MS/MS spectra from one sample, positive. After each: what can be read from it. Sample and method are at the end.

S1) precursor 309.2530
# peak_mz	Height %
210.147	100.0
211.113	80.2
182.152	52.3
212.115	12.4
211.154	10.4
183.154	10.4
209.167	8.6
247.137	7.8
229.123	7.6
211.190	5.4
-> Likely formula C18H32N2O2 ([M+H]+, ion C18H33N2O2+). Some main peaks are unassigned, so the spectrum may be mixed. Elutes at 290 s.

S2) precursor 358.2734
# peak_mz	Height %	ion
252.232	100.0	C16H30NO+ (C7H6O lost)
358.272	33.5	C23H36NO2+ (precursor)
274.180	20.6	C17H24NO2+ (C6H12 lost)
231.087	9.6
256.111	8.5
250.218	8.0
253.234	7.7
229.067	7.1
339.111	6.8
271.121	6.3
-> Tentative composition C23H36NO2+. Elutes at 294 s.

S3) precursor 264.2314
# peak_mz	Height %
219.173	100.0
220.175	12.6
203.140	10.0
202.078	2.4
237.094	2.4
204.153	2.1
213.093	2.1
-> Losses from the precursor: C2H7N to 219.173. Formula candidates: C17H30NO+ (26% of fragment height). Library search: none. Elutes at 298 s.

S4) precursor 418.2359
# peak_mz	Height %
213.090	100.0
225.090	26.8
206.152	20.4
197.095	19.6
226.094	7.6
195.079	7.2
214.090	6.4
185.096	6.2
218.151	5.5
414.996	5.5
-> Tentative composition C27H32NO3+. Elutes at 298 s.

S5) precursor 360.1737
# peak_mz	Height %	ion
244.111	100.0	C18H14N+ (C9H8 lost)
360.173	47.3	C27H22N+ (precursor)
245.111	19.1
243.105	12.4	C18H13N+•
230.095	12.2	C17H12N+ (C10H10 lost)
237.122	10.1
315.171	9.7
233.152	8.6
343.128	8.1
358.181	6.1
-> Tentative composition C27H22N+. This ion alone may not settle the call. Elutes at 299 s.

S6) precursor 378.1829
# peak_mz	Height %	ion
244.111	100.0	C18H14N+ (C9H10O lost)
360.174	71.9	C27H22N+ (H2O lost)
245.114	23.5
361.176	14.4
243.103	13.1	C18H13N+•
230.097	8.9	C17H12N+ (C10H12O lost)
225.092	5.1
242.097	2.1
217.090	2.0
-> Likely formula C27H23NO ([M+H]+, ion C27H24NO+). Elutes at 299 s.

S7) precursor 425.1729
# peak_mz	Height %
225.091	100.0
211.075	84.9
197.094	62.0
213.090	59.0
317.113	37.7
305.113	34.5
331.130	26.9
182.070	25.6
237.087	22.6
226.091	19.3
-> Tentative composition C28H25O4+. This scan alone may not settle the call. Elutes at 301 s.

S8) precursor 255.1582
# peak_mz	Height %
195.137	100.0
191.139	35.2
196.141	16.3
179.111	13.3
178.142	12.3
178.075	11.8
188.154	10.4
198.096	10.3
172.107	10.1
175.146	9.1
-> Losses from the precursor: C2H4O2 to 195.137. No formula scored well. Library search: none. Elutes at 302 s.

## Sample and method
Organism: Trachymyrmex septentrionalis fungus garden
MS platform: maXis
Study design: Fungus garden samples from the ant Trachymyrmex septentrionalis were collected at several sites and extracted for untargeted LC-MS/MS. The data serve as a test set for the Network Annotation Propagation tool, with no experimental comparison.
Extract: dichloromethane/methanol
Material: fungus garden
Method: C18 reversed phase, ESI, maXis Q-TOF
Dataset: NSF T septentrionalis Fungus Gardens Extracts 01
